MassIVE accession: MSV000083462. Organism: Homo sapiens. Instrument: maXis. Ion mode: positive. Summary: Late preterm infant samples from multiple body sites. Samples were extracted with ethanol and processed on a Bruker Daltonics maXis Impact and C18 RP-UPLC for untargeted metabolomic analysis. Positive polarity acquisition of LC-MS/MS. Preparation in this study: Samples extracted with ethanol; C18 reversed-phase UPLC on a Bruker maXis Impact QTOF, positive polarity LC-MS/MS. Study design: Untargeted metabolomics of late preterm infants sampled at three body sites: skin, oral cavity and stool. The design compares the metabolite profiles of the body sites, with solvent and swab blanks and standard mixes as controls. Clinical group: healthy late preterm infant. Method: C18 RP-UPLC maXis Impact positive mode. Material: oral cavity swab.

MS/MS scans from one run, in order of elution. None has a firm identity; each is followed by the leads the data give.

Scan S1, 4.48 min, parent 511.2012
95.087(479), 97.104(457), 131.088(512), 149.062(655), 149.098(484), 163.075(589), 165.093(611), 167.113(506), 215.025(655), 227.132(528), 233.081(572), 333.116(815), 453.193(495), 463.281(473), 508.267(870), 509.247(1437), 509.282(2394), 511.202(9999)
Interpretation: Best ion formula, uncertain: C26H32NaO9+. Another ion of the same compound would help confirm this.

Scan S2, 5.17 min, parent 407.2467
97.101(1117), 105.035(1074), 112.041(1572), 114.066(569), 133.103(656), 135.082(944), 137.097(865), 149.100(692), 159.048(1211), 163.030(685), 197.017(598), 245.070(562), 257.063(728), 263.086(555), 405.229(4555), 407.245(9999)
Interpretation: Small ions: 112.041 C5H6NO2+, 97.101 C7H13+. No formula scored well. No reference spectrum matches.

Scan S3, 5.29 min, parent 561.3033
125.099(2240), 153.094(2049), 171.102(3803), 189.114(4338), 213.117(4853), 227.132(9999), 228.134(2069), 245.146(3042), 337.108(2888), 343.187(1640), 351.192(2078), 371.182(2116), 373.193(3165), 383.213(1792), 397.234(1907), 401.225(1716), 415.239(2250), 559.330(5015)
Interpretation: No formula scored well. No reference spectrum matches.

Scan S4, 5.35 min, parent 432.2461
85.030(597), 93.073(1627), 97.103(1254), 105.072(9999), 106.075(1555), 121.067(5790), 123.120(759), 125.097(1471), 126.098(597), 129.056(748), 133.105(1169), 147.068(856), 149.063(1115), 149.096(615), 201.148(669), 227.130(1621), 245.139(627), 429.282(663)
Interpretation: Best ion formula, uncertain: C24H34NO6+.
Fragment ions: 85.030 C4H5O2+ | 97.103 C7H13+ | 105.072 C8H9+ | 121.067 C8H9O+ | 125.097 C8H13O+ | 129.056 C6H9O3+ | 149.096 C10H13O+ | 201.148 C11H21O3+ | 227.130 C12H19O4+ | 245.139 C12H21O5+

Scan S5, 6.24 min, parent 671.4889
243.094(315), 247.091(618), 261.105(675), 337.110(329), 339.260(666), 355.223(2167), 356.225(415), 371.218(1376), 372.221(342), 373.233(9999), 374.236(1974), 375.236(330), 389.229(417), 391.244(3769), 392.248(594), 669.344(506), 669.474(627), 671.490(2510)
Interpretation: Best ion formula, uncertain: C36H72KO8+. Another ion of the same compound would help confirm this.
Fragment ions: 247.091 C16H16K+ | 261.105 C17H18K+ | 355.223 C18H36KO4+ | 371.218 C18H36KO5+ | 373.233 C18H38KO5+ | 389.229 C18H38KO6+ | 671.490 precursor

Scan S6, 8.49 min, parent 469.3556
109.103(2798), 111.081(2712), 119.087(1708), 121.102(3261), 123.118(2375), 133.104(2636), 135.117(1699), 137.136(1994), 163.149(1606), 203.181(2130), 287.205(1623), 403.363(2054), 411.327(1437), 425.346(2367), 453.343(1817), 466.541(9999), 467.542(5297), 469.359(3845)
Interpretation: Small ions: 121.102 C9H13+, 109.103 C8H13+. No formula scored well. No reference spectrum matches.

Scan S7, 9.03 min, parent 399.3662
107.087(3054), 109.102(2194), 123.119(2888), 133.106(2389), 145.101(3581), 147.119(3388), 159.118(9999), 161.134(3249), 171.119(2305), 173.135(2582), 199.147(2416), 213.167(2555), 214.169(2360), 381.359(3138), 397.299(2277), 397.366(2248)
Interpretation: C28H47O+; most likely C28H46O as [M+H]+. No structure assigned. Likely class: Steroids and steroid derivatives.
Ranked candidates for C28H46O [M+H]+: campesta-7,22E-dien-3beta-ol, CC(C)C(C)C=CC(C)C1CCC2C3=CCC4CC(O)CCC4(C)C3CCC21C: 0.22 | 19-methyl-9,10-seco-5,7,10(19)-cholestatrien-3-ol, CC=C1CCC(O)CC1=CC=C1CCCC2(C)C1CCC2C(C)CCCC(C)C: 0.09 | ergosta-5,7-dien-3betabeta-ol, CC(C)C(C)CCC(C)C1CCC2C3=CC=C4CC(O)CCC4(C)C3CCC21C: 0.09 | Brassicasterol, CC(C)C(C)C=CC(C)C1CCC2C3CC=C4CC(O)CCC4(C)C3CCC12C: 0.04 | none of these: 0.56
Fragment ions: 107.087 C8H11+ | 109.102 C8H13+ | 123.119 C9H15+ | 145.101 C11H13+ | 147.119 C11H15+ | 159.118 C12H15+ | 161.134 C12H17+ | 171.119 C13H15+ | 173.135 C13H17+ | 199.147 C15H19+ | 213.167 C16H21+

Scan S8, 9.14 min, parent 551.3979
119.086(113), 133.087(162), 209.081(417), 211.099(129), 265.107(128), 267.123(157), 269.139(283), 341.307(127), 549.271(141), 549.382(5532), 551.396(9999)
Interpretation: Best ion formula, uncertain: C30H56NaO7+.

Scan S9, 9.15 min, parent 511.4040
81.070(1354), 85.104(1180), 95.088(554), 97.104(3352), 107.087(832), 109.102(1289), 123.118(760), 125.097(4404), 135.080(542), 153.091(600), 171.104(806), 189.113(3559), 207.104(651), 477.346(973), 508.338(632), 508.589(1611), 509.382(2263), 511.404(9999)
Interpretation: Small ions: 123.118 C9H15+, 109.102 C8H13+, 107.087 C8H11+, 95.088 C7H11+. No formula scored well. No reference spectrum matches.

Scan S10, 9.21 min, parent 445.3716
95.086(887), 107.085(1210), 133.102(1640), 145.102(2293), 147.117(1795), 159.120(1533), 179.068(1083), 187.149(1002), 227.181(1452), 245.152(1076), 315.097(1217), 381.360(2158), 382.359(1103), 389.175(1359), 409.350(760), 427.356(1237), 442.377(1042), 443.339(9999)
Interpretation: Best ion formula, uncertain: C29H49O3+. Some main peaks are unassigned, so the spectrum may be mixed.

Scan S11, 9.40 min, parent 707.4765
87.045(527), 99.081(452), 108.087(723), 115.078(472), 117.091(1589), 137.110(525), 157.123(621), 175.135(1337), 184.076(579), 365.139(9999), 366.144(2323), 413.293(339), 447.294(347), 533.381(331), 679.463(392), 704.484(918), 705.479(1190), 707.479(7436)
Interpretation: Small ions: 137.110 C8H13N2+, 87.045 C4H7O2+. No formula scored well. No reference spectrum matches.

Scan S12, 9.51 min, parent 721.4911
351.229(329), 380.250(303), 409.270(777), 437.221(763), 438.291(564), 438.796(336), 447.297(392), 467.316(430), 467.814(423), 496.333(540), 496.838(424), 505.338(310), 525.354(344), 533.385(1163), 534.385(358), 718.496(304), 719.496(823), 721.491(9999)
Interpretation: C39H70NaO10+; most likely C39H70O10 as [M+Na]+. No structure assigned. Another ion of the same compound would help confirm this.
Fragment ions: 437.221 C21H34NaO8+ | 721.491 precursor

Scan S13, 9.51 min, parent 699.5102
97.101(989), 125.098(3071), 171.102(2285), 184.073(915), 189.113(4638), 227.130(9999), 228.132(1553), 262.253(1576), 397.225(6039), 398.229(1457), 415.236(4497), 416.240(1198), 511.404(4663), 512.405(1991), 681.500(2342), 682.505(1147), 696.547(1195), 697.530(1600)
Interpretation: C39H71O10+; most likely C39H70O10 as [M+H]+. No structure assigned.
Fragment ions: 97.101 C7H13+ | 125.098 C8H13O+ | 171.102 C9H15O3+ | 189.113 C9H17O4+ | 227.130 C12H19O4+ | 397.225 C21H33O7+ | 415.236 C21H35O8+ | 511.404 C30H55O6+ | 681.500 C39H69O9+ loss of H2O

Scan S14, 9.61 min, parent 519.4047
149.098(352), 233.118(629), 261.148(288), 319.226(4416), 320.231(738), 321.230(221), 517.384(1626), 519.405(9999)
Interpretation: Candidate ion formulas, none certain: C27H55N2O7+ 0.10. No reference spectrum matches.

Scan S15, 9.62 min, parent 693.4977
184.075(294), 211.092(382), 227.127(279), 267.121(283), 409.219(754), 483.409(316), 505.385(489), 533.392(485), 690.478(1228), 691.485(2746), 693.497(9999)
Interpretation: Candidate ion formulas, none certain: C40H69O9+ 0.34. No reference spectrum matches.

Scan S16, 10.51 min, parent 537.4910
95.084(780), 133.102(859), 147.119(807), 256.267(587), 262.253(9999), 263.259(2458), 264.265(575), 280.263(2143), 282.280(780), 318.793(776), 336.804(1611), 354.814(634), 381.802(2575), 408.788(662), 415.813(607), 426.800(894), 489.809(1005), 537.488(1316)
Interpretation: Best ion formula, uncertain: C34H65O4+. Another ion of the same compound would help confirm this. Some main peaks are unassigned, so the spectrum may be mixed.
